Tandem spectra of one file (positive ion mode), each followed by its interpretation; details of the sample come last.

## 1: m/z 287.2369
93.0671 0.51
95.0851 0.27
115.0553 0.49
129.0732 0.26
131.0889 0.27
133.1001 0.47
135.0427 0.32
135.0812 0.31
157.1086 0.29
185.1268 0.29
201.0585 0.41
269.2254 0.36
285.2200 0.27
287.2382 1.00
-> Precursor loses H2O to 269.2254. Fragment formulas: 269.2254 C20H29+, 135.0812 C9H11O+, 115.0553 C9H7+. The ion is C20H31O+. Much of the strong signal is not assigned to this ion. RT = 726 s

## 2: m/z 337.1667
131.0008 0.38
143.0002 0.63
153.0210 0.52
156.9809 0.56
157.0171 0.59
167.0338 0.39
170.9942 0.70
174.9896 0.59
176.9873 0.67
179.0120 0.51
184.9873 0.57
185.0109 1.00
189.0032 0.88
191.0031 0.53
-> Likely metal adduct ion. RT = 713 s

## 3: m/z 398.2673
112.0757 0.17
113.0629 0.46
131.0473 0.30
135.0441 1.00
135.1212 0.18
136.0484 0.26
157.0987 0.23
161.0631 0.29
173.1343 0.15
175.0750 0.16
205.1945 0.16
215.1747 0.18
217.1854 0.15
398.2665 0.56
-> Tentative composition C25H36NO3+. A better scan would help confirm this. Much of the strong signal is not assigned to this ion. RT = 702 s

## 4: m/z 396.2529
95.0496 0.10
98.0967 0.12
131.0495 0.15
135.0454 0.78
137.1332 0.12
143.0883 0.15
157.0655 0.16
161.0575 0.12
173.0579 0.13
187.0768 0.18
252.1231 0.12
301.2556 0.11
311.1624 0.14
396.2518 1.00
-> Peaks explained: 187.0768 C12H11O2+, 135.0454 C8H7O2+. Tentatively Piperchabamide c, O=C(C=CC=CCCCCCCC=Cc1ccc2c(c1)OCO2)N1CCCCC1 or a related isomer (C25H33NO3, [M+H]+). RT = 694 s.
Possible structures for C25H33NO3 [M+H]+ (probability): Piperchabamide c, O=C(C=CC=CCCCCCCC=Cc1ccc2c(c1)OCO2)N1CCCCC1: 52% | O=C(C=CC=CCCCCCCC=Cc1ccc2c(c1)OCO2)NC1CCCC1 (in silico): 5% | other: 43%

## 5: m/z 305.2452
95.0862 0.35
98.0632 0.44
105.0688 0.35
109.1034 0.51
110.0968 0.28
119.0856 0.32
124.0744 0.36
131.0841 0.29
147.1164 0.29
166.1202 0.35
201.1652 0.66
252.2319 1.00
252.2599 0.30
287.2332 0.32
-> Tentative composition C20H33O2+. A better scan would help confirm this. Much of the strong signal is not assigned to this ion. RT = 755 s

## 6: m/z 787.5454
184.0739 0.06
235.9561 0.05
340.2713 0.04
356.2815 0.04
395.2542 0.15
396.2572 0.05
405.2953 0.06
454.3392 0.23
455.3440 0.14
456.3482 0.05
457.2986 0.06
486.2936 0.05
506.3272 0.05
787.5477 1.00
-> Tentative composition C48H76NaO7+. This ion alone may not settle the call. RT = 767 s

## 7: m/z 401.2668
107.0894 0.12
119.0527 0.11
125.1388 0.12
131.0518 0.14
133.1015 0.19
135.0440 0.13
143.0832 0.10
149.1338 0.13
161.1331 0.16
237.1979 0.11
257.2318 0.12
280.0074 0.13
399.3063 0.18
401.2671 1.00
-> Tentative composition C23H38NaO4+. A better scan would help confirm this. RT = 690 s

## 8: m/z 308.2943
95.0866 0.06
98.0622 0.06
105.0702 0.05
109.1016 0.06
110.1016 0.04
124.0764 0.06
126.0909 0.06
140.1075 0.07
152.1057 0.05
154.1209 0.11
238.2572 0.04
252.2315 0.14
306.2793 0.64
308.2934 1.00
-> Precursor loses C4H8 to 252.2315. Fragment formulas: 252.2315 C16H30NO+, 140.1075 C8H14NO+. Tentative composition C20H38NO+. RT = 752 s

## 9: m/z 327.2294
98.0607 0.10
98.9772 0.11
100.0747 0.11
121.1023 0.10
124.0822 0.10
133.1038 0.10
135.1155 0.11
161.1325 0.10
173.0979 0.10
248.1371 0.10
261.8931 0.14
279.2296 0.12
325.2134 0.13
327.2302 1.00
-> Fragment formulas: 161.1325 C12H17+, 121.1023 C9H13+. Tentative composition C20H32NaO2+. RT = 684 s

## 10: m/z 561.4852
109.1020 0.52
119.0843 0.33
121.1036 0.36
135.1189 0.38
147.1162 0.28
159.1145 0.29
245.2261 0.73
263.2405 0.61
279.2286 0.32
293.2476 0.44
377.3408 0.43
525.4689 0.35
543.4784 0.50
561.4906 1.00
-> Precursor loses H2O to 543.4784. Fragments: 543.4784 C36H63O3+, 525.4689 C36H61O2+, 377.3408 C25H45O2+, 293.2476 C19H33O2+, 245.2261 C18H29+, 109.1020 C8H13+. Tentative composition C36H65O4+. RT = 723 s

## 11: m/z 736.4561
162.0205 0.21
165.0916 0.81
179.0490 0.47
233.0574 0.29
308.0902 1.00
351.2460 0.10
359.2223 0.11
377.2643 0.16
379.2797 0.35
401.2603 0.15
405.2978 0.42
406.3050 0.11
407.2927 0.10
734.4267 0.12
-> C39H66N3O8S+; most likely C39H65N3O8S as [M+H]+. No structure assigned. A better scan would help confirm this. RT = 710 s

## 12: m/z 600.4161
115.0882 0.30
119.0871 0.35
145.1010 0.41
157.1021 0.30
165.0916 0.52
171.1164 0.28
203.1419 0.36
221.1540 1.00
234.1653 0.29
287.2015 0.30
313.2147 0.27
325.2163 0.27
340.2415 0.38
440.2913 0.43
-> By mass alone: 157.1021 C12H13+, 119.0871 C9H11+. No confident formula. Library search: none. RT = 764 s

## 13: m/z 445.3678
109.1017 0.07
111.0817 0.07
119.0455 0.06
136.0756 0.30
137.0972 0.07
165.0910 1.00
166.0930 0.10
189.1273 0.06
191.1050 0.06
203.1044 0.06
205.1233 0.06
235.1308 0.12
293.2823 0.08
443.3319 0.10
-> Peaks explained: 293.2823 C20H37O+, 189.1273 C13H17O+, 165.0910 C10H13O2+, 137.0972 C9H13O+, 111.0817 C7H11O+, 109.1017 C8H13+. Tentative composition C29H49O3+. Likely class: Prenol lipids. RT = 682 s

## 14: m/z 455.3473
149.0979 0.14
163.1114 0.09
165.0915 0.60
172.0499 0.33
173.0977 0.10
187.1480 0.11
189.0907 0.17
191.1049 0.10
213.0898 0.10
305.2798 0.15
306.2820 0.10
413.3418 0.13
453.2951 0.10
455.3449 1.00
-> No confident formula. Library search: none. RT = 765 s

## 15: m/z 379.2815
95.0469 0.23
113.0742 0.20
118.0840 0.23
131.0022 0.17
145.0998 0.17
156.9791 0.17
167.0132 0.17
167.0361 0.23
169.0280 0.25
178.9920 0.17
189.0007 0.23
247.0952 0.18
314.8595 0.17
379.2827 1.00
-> Tentative composition C23H39O4+. A better scan would help confirm this. Much of the strong signal is not assigned to this ion. RT = 749 s

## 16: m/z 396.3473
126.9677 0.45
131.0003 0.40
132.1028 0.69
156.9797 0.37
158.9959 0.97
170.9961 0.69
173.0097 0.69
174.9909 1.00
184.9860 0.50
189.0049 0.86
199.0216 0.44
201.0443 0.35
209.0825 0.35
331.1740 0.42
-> Tentative composition C24H46NO3+. Much of the strong signal is not assigned to this ion. RT = 750 s

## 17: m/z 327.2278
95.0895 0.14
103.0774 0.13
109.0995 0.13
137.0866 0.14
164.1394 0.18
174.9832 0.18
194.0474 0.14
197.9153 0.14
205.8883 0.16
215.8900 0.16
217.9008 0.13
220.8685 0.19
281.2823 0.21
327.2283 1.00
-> Tentative composition C20H32NaO2+. A better scan would help confirm this. Much of the strong signal is not assigned to this ion. RT = 750 s

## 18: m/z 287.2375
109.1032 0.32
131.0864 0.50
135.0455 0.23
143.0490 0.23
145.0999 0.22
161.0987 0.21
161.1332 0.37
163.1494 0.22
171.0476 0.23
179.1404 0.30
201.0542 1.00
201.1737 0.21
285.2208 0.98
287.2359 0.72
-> Peaks explained: 163.1494 C12H19+, 161.1332 C12H17+, 131.0864 C10H11+. Tentative composition C20H31O+. Much of the strong signal is not assigned to this ion. RT = 681 s

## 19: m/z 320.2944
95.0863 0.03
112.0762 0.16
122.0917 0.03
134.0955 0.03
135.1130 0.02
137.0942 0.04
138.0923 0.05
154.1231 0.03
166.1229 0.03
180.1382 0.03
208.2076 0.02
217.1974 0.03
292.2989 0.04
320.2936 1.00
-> Precursor loses CO to 292.2989. Peaks explained: 292.2989 C20H38N+, 138.0923 C8H12NO+, 112.0762 C6H10NO+. Tentative composition C21H38NO+. RT = 778 s.
Possible structures for C21H37NO [M+H]+ (probability): Funtumidine, CC(O)C1CCC2C3CCC4CC(N)CCC4(C)C3CCC12C: 22% | CN(C)C1CCC2C3CCC4CC(O)CCC4(C)C3CCC21C: 9% | CC(N)C1CCC2C3CCC4CC(C)(O)CCC4C3CCC12C: 5% | CC(N)C1CCC2C3CCC4CC(O)CCC4(C)C3CCC12C: 4% | other: 60%

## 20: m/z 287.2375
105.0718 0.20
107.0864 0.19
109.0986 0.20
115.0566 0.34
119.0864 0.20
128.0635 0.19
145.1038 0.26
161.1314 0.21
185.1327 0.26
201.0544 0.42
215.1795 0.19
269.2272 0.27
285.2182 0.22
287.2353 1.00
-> Precursor loses H2O to 269.2272. Main product ions: 269.2272 C20H29+, 185.1327 C14H17+, 119.0864 C9H11+, 107.0864 C8H11+. The ion is C20H31O+. RT = 747 s

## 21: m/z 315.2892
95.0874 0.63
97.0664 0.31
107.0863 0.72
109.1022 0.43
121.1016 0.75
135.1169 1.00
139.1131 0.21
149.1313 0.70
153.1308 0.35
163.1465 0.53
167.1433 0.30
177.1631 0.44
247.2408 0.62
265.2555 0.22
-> Tentative composition C19H39O3+. This ion alone may not settle the call. RT = 720 s

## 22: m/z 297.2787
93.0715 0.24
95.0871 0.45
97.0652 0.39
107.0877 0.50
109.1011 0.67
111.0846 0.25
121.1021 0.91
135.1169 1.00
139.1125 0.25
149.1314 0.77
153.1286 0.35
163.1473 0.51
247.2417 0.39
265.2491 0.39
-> Main product ions: 135.1169 C10H15+, 121.1021 C9H13+. Tentatively the lipid FA 18:1 methyl ester (C19H36O2, [M+H]+). RT = 717 s

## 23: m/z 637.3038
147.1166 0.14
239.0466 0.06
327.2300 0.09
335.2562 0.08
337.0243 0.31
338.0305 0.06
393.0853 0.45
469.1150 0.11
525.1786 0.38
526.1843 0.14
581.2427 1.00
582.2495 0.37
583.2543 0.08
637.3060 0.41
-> Precursor loses C4H8 to 581.2427. Assigned ions: 581.2427 C29H43O8P2+, 525.1786 C25H35O8P2+, 393.0853 C15H23O8P2+. Tentative composition C33H51O8P2+. RT = 735 s.
Possible structures for C33H50O8P2 [M+H]+ (probability): CC(C)(C)c1ccc(OP2(=O)OCC3(CO2)COP(=O)(Oc2ccc(C(C)(C)C)cc2C(C)(C)C)OC3)c(C(C)(C)C)c1: 47% | other: 53%

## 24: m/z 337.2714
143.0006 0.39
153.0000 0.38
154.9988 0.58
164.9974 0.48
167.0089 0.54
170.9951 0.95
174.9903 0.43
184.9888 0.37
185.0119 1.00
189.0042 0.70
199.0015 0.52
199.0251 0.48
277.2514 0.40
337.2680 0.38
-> Precursor loses C2H4O2 to 277.2514. Tentative composition C19H38NaO3+. This ion alone may not settle the call. Much of the strong signal is not assigned to this ion. RT = 720 s

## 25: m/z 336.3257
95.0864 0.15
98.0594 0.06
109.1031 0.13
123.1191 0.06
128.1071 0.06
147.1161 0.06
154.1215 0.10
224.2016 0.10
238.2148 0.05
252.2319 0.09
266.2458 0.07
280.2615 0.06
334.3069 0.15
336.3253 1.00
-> Tentative composition C22H42NO+. A better scan would help confirm this. RT = 774 s

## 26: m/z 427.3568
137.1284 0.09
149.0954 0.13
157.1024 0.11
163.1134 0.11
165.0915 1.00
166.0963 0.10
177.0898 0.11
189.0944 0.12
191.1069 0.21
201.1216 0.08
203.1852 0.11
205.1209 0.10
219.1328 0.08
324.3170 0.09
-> Assigned ions: 191.1069 C12H15O2+, 165.0915 C10H13O2+, 163.1134 C11H15O+, 157.1024 C12H13+, 149.0954 C10H13O+. C29H47O2+; most likely C29H46O2 as [M+H]+. No structure assigned. RT = 728 s.
Possible structures for C29H46O2 [M+H]+ (probability): Cc1c(C)c2c(c(C)c1O)CCC(C)(CCCC(C)CC=CC(C)C=CCC(C)C)O2: 7% | CC(C)=CCCC(C)=CCCC(C)CCCC1(C)CCc2c(C)c(O)c(C)c(C)c2O1: 6% | other: 87%

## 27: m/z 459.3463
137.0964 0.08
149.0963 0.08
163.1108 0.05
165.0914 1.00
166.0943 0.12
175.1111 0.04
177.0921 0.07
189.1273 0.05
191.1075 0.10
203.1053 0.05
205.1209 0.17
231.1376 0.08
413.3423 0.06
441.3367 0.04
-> Fragments: 231.1376 C15H19O2+, 191.1075 C12H15O2+, 177.0921 C11H13O2+, 165.0914 C10H13O2+, 149.0963 C10H13O+, 137.0964 C9H13O+. C29H47O4+; most likely C29H46O4 as [M+H]+. No structure assigned. RT = 763 s.
Possible structures for C29H46O4 [M+H]+ (probability): CC(=CCCC(C)CCCC(C)CCCC1(C)CCc2c(C)c(O)c(C)c(C)c2O1)C(=O)O (in silico): 13% | Cc1c(C)c2c(c(C=O)c1O)CCC(C)(C(=O)CCC(C)CCCC(C)CCCC(C)C)O2: 10% | other: 77%

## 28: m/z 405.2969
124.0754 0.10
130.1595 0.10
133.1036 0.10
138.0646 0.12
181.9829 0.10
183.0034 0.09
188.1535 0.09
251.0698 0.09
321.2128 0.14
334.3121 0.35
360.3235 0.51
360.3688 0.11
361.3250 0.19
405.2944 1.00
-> By mass alone: 130.1595 C8H20N+. No confident formula. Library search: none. RT = 758 s

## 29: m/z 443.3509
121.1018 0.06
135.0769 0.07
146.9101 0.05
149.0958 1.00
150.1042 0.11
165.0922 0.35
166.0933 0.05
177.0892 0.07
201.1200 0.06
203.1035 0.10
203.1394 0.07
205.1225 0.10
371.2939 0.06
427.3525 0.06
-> Tentative composition C29H47O3+. A better scan would help confirm this. RT = 729 s

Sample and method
Organism or sample type: Homo sapiens
MS platform: maXis
Study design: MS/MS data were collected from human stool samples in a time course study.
Method: maXis instrument, MS/MS
Material: stool
Title: Human Stool Study from Human Stool
Tags: Human, Time Course, Stool
Repository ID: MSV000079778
